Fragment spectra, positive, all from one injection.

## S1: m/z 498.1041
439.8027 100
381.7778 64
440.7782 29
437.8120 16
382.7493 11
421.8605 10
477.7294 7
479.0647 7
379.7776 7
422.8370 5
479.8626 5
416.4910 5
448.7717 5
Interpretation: Likely inorganic or metal-containing ion. (p = 0.65). It comes off at 245 s.

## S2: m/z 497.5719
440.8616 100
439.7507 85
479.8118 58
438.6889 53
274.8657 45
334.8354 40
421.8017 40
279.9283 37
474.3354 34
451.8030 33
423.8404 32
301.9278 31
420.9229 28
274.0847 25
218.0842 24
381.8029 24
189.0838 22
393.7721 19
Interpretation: Likely inorganic or metal-containing ion. (p = 0.65). It comes off at 225 s.

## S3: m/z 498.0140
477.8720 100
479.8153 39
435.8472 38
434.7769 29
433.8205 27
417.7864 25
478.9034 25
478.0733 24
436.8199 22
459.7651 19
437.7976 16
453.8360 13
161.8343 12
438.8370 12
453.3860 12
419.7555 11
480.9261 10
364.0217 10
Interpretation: Likely inorganic or metal-containing ion. (p = 0.65). It comes off at 209 s.

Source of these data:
Organism or sample type: Fungi
Acquired on: amaZon X
Preparation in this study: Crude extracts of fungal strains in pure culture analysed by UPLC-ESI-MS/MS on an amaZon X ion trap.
Setting: root endosphere isolate
Material: crude extract of pure fungal culture
Method: UPLC-ESI-MS/MS, amaZon X
Data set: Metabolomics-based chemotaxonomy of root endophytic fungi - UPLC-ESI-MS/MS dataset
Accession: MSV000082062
